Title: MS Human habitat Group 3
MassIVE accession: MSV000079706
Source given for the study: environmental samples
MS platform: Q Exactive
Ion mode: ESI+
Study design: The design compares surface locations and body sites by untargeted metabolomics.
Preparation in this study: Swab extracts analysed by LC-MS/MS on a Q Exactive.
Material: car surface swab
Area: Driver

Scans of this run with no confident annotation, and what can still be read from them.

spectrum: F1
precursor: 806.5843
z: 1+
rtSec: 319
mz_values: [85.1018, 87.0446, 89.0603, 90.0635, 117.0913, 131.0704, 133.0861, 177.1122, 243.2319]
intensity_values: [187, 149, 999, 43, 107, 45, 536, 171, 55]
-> Ion C39H84NO15+, likely [M+NH4]+ of C39H80O15; structure open. Likely class: Organooxygen compounds.
Candidates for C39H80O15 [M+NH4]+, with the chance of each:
  30% CCCCCCCCCCCOCCOCCOCCOCCOCCOCCOCCOCCOCCOCCOCCOCCOCCOCCO
  70% none of these
Peak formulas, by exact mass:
  85.1018 C6H13+
  87.0446 C4H7O2+
  89.0603 C4H9O2+
  117.0913 C6H13O2+
  131.0704 C6H11O3+
  133.0861 C6H13O3+
  177.1122 C8H17O4+
  243.2319 C15H31O2+

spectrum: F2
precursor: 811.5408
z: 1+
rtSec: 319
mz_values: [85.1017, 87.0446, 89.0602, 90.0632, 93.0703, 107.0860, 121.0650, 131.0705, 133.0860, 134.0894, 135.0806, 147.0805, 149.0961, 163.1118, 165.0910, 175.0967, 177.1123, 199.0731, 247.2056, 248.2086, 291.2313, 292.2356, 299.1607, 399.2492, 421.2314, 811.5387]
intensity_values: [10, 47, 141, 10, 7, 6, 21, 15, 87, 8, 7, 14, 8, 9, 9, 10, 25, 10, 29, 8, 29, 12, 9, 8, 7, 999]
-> Ion C39H80NaO15+, likely [M+Na]+ of C39H80O15; structure open. This ion alone may not settle the call.
Peak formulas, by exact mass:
  85.1017 C6H13+
  87.0446 C4H7O2+
  89.0602 C4H9O2+
  93.0703 C7H9+
  107.0860 C8H11+
  121.0650 C8H9O+
  131.0705 C6H11O3+
  133.0860 C6H13O3+
  147.0805 C10H11O+
  149.0961 C10H13O+
  163.1118 C11H15O+
  165.0910 C10H13O2+
  175.0967 C8H15O4+
  177.1123 C8H17O4+
  247.2056 C17H27O+
  291.2313 C19H31O2+
  811.5387 C39H80NaO15+ precursor

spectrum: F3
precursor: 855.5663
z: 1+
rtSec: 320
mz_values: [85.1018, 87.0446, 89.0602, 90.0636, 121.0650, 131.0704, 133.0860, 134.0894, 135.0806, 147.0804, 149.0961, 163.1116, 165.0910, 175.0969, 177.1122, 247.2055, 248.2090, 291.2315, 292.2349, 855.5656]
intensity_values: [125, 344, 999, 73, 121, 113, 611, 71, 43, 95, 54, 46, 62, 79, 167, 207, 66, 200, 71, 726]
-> Tentatively CCCCCCCCCCCOCCOCCOCCOCCOCCOCCOCCOCCOCCOCCOCCOCCOCCOCCOCCO or a related isomer (C41H84O16, [M+Na]+). Likely class: Organooxygen compounds. This ion alone may not settle the call.
Peak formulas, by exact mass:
  85.1018 C6H13+
  87.0446 C4H7O2+
  89.0602 C4H9O2+
  121.0650 C8H9O+
  131.0704 C6H11O3+
  133.0860 C6H13O3+
  147.0804 C10H11O+
  149.0961 C10H13O+
  163.1116 C11H15O+
  165.0910 C10H13O2+
  175.0969 C8H15O4+
  177.1122 C8H17O4+
  247.2055 C17H27O+
  291.2315 C19H31O2+
  855.5656 C41H84NaO16+ precursor
